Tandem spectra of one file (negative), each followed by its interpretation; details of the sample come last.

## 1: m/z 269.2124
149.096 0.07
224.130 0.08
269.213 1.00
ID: Ion formula C16H29O3-; adduct and structure open. This scan alone may not settle the call. tR 969 s. Collision energy 25.

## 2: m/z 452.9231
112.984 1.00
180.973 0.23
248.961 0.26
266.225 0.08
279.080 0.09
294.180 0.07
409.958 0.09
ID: Likely inorganic or metal-containing ion. Confidence 0.80. tR 969 s. Collision energy 25.

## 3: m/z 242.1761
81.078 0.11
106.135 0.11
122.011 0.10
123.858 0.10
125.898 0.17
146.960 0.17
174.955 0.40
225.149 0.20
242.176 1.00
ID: Best ion formula, uncertain: C13H24NO3-. This spectrum alone may not be enough to confirm it. tR 966 s. Collision energy 25.

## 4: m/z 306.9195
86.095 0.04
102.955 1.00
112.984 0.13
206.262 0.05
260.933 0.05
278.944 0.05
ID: Likely inorganic or metal-containing ion. Confidence 0.65. tR 967 s. Collision energy 25.

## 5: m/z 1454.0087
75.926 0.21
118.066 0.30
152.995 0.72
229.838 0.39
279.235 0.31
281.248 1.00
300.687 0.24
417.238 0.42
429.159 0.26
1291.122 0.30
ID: Best ion formula, uncertain: C81H147O17P2-. This scan alone may not settle the call. tR 971 s. Collision energy 25.

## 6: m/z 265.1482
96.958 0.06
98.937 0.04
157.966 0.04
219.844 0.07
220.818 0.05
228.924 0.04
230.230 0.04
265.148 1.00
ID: Likely inorganic or metal-containing ion. This scan alone may not settle the call. Confidence 0.78. tR 967 s. Collision energy 25.

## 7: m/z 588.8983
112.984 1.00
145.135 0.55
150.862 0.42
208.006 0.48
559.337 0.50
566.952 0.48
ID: Likely inorganic or metal-containing ion. This scan alone may not settle the call. Confidence 0.78. tR 965 s. Collision energy 25.

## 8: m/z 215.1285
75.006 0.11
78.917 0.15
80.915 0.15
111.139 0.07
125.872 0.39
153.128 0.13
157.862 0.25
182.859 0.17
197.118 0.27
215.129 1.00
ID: Best ion formula, uncertain: C11H19O4-. This scan alone may not settle the call. tR 966 s. Collision energy 25.

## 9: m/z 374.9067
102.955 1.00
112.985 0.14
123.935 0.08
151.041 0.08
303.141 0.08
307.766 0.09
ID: Likely salt cluster ion: C5H5O10ClNa5-. Confidence 0.84. tR 969 s. Collision energy 25.

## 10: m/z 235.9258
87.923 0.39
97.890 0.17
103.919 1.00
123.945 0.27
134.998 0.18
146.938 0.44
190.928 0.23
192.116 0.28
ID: Likely inorganic or metal-containing ion. Confidence 0.80. tR 967 s. Collision energy 25.

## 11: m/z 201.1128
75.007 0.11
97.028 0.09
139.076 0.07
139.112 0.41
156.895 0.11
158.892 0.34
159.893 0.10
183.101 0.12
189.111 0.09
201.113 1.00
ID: Best ion formula, uncertain: C10H17O4-. This scan alone may not settle the call. The spectrum may be mixed. tR 966 s. Collision energy 25.

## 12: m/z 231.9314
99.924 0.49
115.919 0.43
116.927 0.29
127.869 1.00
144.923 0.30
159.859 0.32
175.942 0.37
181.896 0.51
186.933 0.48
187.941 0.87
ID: Likely inorganic or metal-containing ion. Confidence 0.80. tR 970 s. Collision energy 25.

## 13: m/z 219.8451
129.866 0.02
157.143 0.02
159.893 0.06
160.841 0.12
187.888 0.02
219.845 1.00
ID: Likely inorganic or metal-containing ion. Confidence 0.80. tR 970 s. Collision energy 25.

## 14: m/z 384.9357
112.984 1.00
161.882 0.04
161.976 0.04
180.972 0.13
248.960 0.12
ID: Likely salt cluster ion: C6O6F9Na2-. Confidence 0.96. tR 969 s. Collision energy 25.

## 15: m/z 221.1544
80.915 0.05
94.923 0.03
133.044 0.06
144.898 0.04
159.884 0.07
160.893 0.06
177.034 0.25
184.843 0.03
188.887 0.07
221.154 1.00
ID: Ion formula C14H21O2-; adduct and structure open. Possibly formed in the source. tR 965 s. Collision energy 25.

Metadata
Instrument: Thermo Q Exactive Orbitrap
Run type: pooled QC
Method: negative ion mode
This injection: material: Renal cancer cells (RCC4); sample source: Renal cancer cells (RCC4) Factor Value[Ion
Study: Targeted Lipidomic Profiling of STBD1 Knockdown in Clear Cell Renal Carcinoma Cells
